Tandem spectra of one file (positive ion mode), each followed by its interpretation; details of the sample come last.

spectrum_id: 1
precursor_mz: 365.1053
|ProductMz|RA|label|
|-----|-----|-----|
|127.036|3|C4H8NaO3+|
|143.018|3|C2H7O7+|
|158.995|3||
|185.042|8|C6H10NaO5+|
|187.059|7||
|191.038|3||
|200.043|5||
|203.052|36|C6H12NaO6+|
|204.057|2||
|219.013|2|C5H8NaO8+|
|233.079|2||
|347.094|2|C12H20NaO10+ (loss of H2O)|
|363.088|3||
|365.104|100|C12H22NaO11+ (precursor)|
Assignment: Ion C12H22NaO11+, likely [M+Na]+ of C12H22O11; structure open. (p = 0.90). Retention 0.3 min.

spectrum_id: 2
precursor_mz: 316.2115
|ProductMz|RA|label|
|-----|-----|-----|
|77.039|4|C6H5+|
|105.033|53|C7H5O+|
|106.037|6||
|115.032|4||
|149.059|100|C9H9O2+|
|150.063|14||
|159.061|6||
|216.120|16||
|217.125|4||
|316.211|7|C16H30NO5+ (precursor)|
Assignment: The ion is C16H30NO5+. This scan alone may not settle the call. (p = 0.95). Retention 1.4 min.

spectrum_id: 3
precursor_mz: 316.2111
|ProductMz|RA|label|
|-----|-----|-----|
|99.044|11|C5H7O2+|
|102.089|3||
|105.033|30|C7H5O+|
|115.038|14|C5H7O3+|
|123.112|4||
|149.059|100|C9H9O2+|
|150.062|14||
|159.065|30|C7H11O4+|
|176.091|11|C7H14NO4+|
|184.168|4||
|216.122|49|C10H18NO4+|
|217.125|7||
|316.211|17|C16H30NO5+ (precursor)|
Assignment: [M+H]+ of C16H29NO5; a weak lead is COC(=O)CCC(=O)OCCN1C(C)(C)CC(O)CC1(C)C or something close to it. (p = 0.52). Retention 1.7 min.
Candidates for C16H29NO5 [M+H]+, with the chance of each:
COC(=O)CCC(=O)OCCN1C(C)(C)CC(O)CC1(C)C (0.41)
C=C(CC(=O)OC)OOCCN1C(C)(C)CC(O)CC1(C)C (0.07)
COC(=O)CCC(=O)OCCN1C(C)(C)CCC(O)C1(C)C (0.05)
none of these (0.47)

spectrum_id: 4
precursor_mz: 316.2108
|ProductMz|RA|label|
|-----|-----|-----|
|81.071|7|C6H9+|
|102.090|22|C5H12NO+|
|105.033|31|C7H5O+|
|106.030|4|C6H4NO+|
|123.115|7||
|149.058|100|C9H9O2+|
|150.063|10||
|316.210|11|C16H30NO5+ (precursor)|
Assignment: Tentatively the lipid CAR 9:1;O (C16H29NO5, [M+H]+). This scan alone may not settle the call. (p = 0.58). Retention 2.3 min.

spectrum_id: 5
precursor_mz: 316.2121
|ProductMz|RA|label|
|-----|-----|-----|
|81.069|4|C6H9+|
|102.091|27|C5H12NO+|
|105.033|46|C7H5O+|
|123.116|6|C9H15+|
|149.059|100|C9H9O2+|
|150.063|11||
Assignment: Tentatively the lipid CAR 9:1;O (C16H29NO5, [M+H]+). This scan alone may not settle the call. (p = 0.59). Retention 2.4 min.

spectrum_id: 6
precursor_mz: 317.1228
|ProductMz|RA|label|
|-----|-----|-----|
|105.033|35|C7H5O+|
|139.076|21|C8H11O2+|
|149.059|100|C9H9O2+|
|166.059|9||
|167.071|30|C9H11O3+|
|178.060|26||
|181.086|8|C10H13O3+|
|182.056|65||
|183.064|8|C9H11O4+|
|194.056|46||
|195.062|14||
|197.081|30|C10H13O4+|
|209.081|12|C11H13O4+|
|235.094|11||
Assignment: Ion C14H21O8+, likely [M+H]+ of C14H20O8; structure open. This scan alone may not settle the call. (p = 0.77). Retention 2.6 min.

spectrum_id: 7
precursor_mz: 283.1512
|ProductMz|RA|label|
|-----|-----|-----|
|84.960|4||
|107.051|5|C7H7O+|
|167.069|14|C7H12NaO3+|
|265.140|27|C13H22NaO4+ (loss of H2O)|
|266.144|4||
|281.135|33||
|283.150|100|C13H24NaO5+ (precursor)|
Assignment: Tentative composition C13H24NaO5+. (p = 0.71). Retention 2.9 min.

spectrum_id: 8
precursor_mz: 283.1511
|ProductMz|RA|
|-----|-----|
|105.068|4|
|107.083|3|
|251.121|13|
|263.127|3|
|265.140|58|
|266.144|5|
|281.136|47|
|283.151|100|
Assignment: Tentative composition C13H24NaO5+. Retention 2.9 min.

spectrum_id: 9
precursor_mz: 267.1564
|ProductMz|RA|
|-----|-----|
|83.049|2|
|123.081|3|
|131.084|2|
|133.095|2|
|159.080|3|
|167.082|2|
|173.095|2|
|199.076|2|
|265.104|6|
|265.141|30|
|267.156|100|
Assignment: No annotation. Retention 3.2 min.

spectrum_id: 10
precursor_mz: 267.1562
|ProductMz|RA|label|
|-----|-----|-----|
|249.146|16|C13H22NaO3+ (loss of H2O)|
|250.150|2||
|265.141|10||
|267.156|100|C13H24NaO4+ (precursor)|
Assignment: [M+Na]+ of C13H24O4; a weak lead is Brassylic acid, O=C(O)CCCCCCCCCCCC(=O)O or something close to it. (p = 0.54). Retention 3.4 min.
Candidates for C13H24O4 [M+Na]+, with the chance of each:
Brassylic acid, O=C(O)CCCCCCCCCCCC(=O)O (0.41)
7-Megastigmene-3,5,6,9-tetraol, CC(O)C=CC1(O)C(C)(C)CC(O)CC1(C)O (0.03)
none of these (0.56)

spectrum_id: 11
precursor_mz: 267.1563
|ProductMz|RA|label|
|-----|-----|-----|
|93.069|1||
|96.044|1||
|97.028|1|C5H5O2+|
|107.084|1||
|121.064|1||
|145.102|1|C11H13+|
|159.079|1||
|179.006|1||
|243.052|1||
|248.166|1||
|249.144|18|C13H22NaO3+ (loss of H2O)|
|250.150|2||
|265.141|12||
|267.156|100|C13H24NaO4+ (precursor)|
Assignment: [M+Na]+ of C13H24O4; a weak lead is Brassylic acid, O=C(O)CCCCCCCCCCCC(=O)O or something close to it. (p = 0.53). Retention 3.4 min.
Candidates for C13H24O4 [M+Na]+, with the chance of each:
Brassylic acid, O=C(O)CCCCCCCCCCCC(=O)O (0.39)
7-Megastigmene-3,5,6,9-tetraol, CC(O)C=CC1(O)C(C)(C)CC(O)CC1(C)O (0.03)
none of these (0.58)

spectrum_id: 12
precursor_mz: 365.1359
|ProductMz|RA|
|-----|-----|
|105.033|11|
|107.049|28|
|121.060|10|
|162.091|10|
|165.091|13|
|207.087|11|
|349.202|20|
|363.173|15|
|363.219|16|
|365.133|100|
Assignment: Tentative composition C20H22NaO5+. This ion alone may not settle the call. Retention 3.7 min.

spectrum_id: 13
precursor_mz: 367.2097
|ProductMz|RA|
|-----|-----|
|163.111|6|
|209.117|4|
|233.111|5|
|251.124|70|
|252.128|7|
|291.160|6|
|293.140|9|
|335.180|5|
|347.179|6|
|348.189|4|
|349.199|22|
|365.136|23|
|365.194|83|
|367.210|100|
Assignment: Tentative composition C18H32NaO6+. Retention 3.9 min.

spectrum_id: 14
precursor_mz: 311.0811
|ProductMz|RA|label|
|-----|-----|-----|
|92.049|21|C6H6N+|
|108.044|43|C6H6NO+|
|127.050|3||
|141.053|5||
|154.061|11|C6H8N3O2+|
|155.068|7||
|156.011|35|C6H6NO2S+|
|156.076|100|C6H10N3O2+|
|157.079|7||
|173.058|9|C6H9N2O4+|
|218.023|7|C6H8N3O4S+ (loss of C6H7N)|
|230.081|4||
|245.103|9|C12H13N4O2+ (loss of H2O2S)|
|311.080|14|C12H15N4O4S+ (precursor)|
Assignment: [M+H]+ of C12H14N4O4S, probably Sulfadimethoxine, COc1cc(NS(=O)(=O)c2ccc(N)cc2)nc(OC)n1. Class: Benzene and substituted derivatives. (p = 0.79). Retention 3.9 min.
Candidates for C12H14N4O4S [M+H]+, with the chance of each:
Sulfadimethoxine, COc1cc(NS(=O)(=O)c2ccc(N)cc2)nc(OC)n1 (0.79)
sulphamoprine, COc1cc(OC)nc(NS(=O)(=O)c2ccc(N)cc2)n1 (0.09)
Sulfadoxine, COc1ncnc(NS(=O)(=O)c2ccc(N)cc2)c1OC (0.05)
none of these (0.07)

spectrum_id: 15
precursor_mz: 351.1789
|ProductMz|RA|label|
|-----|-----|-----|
|156.083|10||
|173.047|9||
|189.090|8||
|235.095|100|C11H16NaO4+|
|236.097|15||
|251.126|21||
|277.105|9|C13H18NaO5+ (loss of C4H10O)|
|293.134|11|C14H22NaO5+ (loss of C3H6O)|
|333.172|9||
|333.203|23||
|334.202|17||
|349.163|25||
|349.196|32||
|351.179|66|C17H28NaO6+ (precursor)|
Assignment: Tentative composition C17H28NaO6+. (p = 0.50). Retention 3.9 min.

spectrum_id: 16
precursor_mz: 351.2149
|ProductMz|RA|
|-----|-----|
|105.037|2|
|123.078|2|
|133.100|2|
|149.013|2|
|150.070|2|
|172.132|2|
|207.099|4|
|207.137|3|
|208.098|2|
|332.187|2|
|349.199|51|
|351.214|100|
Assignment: Tentative composition C20H31O5+. This scan alone may not settle the call. Retention 4.1 min.

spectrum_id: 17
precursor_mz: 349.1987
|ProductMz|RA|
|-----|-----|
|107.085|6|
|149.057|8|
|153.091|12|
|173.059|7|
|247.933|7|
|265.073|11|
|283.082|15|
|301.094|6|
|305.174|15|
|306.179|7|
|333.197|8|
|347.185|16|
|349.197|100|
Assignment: Tentative composition C18H30NaO5+. This ion alone may not settle the call. Retention 4.2 min.

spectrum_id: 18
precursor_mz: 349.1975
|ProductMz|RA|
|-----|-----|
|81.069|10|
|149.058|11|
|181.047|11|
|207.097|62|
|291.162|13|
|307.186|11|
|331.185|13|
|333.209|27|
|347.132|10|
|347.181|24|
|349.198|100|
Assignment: Tentative composition C18H30NaO5+. This ion alone may not settle the call. Retention 4.2 min.

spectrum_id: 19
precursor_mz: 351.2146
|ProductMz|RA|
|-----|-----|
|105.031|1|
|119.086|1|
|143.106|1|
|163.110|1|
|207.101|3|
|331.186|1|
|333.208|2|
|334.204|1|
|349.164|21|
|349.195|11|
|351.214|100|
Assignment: Tentative composition C18H32NaO5+. Retention 4.2 min.

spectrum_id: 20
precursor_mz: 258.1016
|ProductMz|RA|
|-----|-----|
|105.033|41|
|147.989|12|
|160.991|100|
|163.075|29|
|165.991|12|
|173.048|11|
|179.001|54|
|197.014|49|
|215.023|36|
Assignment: Likely metal adduct ion. (p = 0.55). Retention 4.6 min.

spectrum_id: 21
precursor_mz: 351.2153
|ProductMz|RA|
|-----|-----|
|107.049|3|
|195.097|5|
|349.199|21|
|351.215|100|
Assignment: Tentative composition C18H32NaO5+. This scan alone may not settle the call. Retention 4.9 min.

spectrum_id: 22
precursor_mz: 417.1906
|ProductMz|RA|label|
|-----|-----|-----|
|97.100|3|C7H13+|
|111.079|3||
|121.104|3||
|125.096|4|C8H13O+|
|139.050|3||
|207.097|5||
|233.079|41||
|234.081|7||
|387.209|8||
|399.176|4|C21H28NaO6+ (loss of H2O)|
|415.205|5||
|415.287|2||
|417.190|100|C21H30NaO7+ (precursor)|
Assignment: Ion C21H30NaO7+, likely [M+Na]+ of C21H30O7; structure open. This scan alone may not settle the call. (p = 0.85). Retention 4.9 min.

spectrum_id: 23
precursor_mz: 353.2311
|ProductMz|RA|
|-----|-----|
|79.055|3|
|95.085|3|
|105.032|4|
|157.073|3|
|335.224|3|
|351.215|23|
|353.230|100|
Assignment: Tentative composition C18H34NaO5+. This scan alone may not settle the call. Retention 5.0 min.

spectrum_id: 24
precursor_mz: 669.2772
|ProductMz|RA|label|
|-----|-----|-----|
|169.102|14|C13H13+|
|170.104|7||
|227.143|19||
|287.162|9||
|429.192|10|C22H30NaO7+|
|430.199|7||
|489.211|24|C24H34NaO9+|
|490.218|9||
|549.234|41||
|550.233|8||
|609.252|51|C28H42NaO13+ (loss of C2H4O2)|
|610.259|25||
|611.264|7||
|669.276|100|C30H46NaO15+ (precursor)|
Assignment: Tentative composition C30H46NaO15+. This scan alone may not settle the call. (p = 0.74). Retention 5.3 min.

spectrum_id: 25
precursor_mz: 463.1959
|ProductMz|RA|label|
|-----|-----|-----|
|135.118|3|C10H15+|
|233.079|7||
|277.143|2||
|331.003|2||
|347.111|20|C16H20NaO7+|
|348.117|4||
|425.256|2||
|443.261|2||
|444.272|2||
|461.243|5||
|461.286|3||
|461.329|2||
|463.195|100|C22H32NaO9+ (precursor)|
Assignment: Ion C22H32NaO9+, likely [M+Na]+ of C22H32O9; structure open. (p = 0.85). Retention 5.3 min.

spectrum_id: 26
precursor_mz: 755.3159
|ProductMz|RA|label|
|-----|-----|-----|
|195.115|7||
|253.159|14||
|313.180|8||
|455.208|4||
|515.226|5|C26H36NaO9+|
|575.256|11||
|576.243|5||
|635.273|25||
|636.273|9||
|695.290|47|C32H48NaO15+ (loss of C2H4O2)|
|696.293|15||
|697.299|6||
|753.502|4||
|755.315|100|C34H52NaO17+ (precursor)|
Assignment: Tentative composition C34H52NaO17+. (p = 0.67). Retention 5.5 min.

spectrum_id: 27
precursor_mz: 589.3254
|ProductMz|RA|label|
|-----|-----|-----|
|125.096|53|C8H13O+|
|171.100|80|C9H15O3+|
|213.112|45|C11H17O4+|
|227.127|100|C12H19O4+|
|228.130|38||
|245.136|42|C12H21O5+|
|337.103|32||
|383.208|35|C20H31O7+|
|384.211|40||
|397.222|52|C21H33O7+|
|401.218|92|C20H33O8+|
|415.234|35|C21H35O8+|
|558.017|25||
|587.369|26||
Assignment: Tentative composition C29H49O12+. Retention 5.6 min.

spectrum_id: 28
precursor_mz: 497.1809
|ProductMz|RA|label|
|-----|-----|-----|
|105.035|2|C7H5O+|
|129.052|12|C4H10NaO3+|
|233.080|8||
|261.113|3||
|277.069|35||
|278.075|3||
|337.109|2||
|375.144|10||
|376.147|3||
|381.097|4|C19H18NaO7+|
|382.100|1||
|494.297|2||
|495.287|2||
|497.181|100|C25H30NaO9+ (precursor)|
Assignment: Ion C25H30NaO9+, likely [M+Na]+ of C25H30O9; structure open. (p = 0.88). Retention 5.7 min.

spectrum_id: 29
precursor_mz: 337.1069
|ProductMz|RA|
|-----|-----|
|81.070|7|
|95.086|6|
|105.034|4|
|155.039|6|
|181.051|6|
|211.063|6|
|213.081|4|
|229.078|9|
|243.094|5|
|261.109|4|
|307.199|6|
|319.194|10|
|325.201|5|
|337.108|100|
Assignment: Tentative composition C18H18NaO5+. This scan alone may not settle the call. Retention 6.2 min.

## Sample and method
Source: Homo sapiens
Instrument: maXis
Study design: Pregnant participants took a probiotic supplement intended to promote a vaginal microbiome associated with lower risk of spontaneous preterm birth. Vaginal swabs, rectal swabs and urine were collected before and after supplementation and profiled by untargeted LC-MS/MS.
Preparation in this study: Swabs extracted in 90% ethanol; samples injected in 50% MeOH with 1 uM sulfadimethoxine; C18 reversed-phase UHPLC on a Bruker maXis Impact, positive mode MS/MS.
Sample: clinical group: pregnant; treatment: after probiotic supplement; method: C18 RP-UHPLC, positive, Bruker maXis Impact; material: rectal swab
Title: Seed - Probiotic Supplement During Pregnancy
